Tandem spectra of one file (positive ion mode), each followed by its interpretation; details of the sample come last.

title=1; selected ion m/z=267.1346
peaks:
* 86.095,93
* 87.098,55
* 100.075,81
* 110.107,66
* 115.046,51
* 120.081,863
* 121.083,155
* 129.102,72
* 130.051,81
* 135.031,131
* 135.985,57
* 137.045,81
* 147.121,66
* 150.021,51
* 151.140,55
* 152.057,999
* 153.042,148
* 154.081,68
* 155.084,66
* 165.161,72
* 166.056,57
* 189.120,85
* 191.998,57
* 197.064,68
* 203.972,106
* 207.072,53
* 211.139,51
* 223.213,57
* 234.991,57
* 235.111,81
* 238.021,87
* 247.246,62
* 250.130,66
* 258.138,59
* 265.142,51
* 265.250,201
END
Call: Ion C13H19N2O4+, likely [M+H]+ of C13H18N2O4; structure open. This scan alone may not settle the call. RT 73 s.
Peak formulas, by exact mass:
100.075 C5H10NO+
120.081 C8H10N+
129.102 C6H13N2O+
130.051 C5H8NO3+
135.031 C7H5NO2+•
152.057 C7H8N2O2+•
153.042 C7H7NO3+•
Possible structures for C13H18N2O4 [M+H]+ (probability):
2-[[4-(methylamino)phenyl]methylamino]pentanedioic acid, CNc1ccc(CNC(CCC(=O)O)C(=O)O)cc1 (10%)
other (90%)

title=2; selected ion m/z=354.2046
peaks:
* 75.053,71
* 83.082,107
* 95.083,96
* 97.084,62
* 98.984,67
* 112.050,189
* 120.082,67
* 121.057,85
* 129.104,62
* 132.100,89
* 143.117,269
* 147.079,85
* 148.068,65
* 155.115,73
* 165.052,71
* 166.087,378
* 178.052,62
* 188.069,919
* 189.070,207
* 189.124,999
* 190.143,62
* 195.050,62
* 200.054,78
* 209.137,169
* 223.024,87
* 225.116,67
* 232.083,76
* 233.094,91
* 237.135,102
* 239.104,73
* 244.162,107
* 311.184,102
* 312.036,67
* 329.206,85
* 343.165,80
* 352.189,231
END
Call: By mass alone: 120.082 C8H10N+, 112.050 C4H6N3O+. No formula scored well. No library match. RT 74 s.

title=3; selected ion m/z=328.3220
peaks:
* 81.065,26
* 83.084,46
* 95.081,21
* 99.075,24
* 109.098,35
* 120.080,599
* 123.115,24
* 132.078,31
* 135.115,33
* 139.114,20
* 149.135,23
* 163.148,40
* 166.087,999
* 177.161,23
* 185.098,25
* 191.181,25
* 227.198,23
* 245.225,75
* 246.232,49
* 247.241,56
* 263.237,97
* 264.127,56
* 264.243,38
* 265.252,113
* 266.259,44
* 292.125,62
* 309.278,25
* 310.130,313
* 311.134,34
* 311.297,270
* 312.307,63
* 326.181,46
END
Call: Tentative composition C20H42NO2+. This scan alone may not settle the call. RT 75 s.

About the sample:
Species: Mus musculus
Mass spectrometer: maXis
Preparation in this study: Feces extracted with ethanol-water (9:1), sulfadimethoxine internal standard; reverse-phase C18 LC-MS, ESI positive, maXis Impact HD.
This injection: genotype: Iga knockout; extract: ethanol-water (9:1); time: 11 months; strain: C57Bl/6; health: obese no IgA; method: reverse phase C18, ESI positive, maXis Impact HD; treatment: high-fat diet; antibiotics: none; material: feces
Data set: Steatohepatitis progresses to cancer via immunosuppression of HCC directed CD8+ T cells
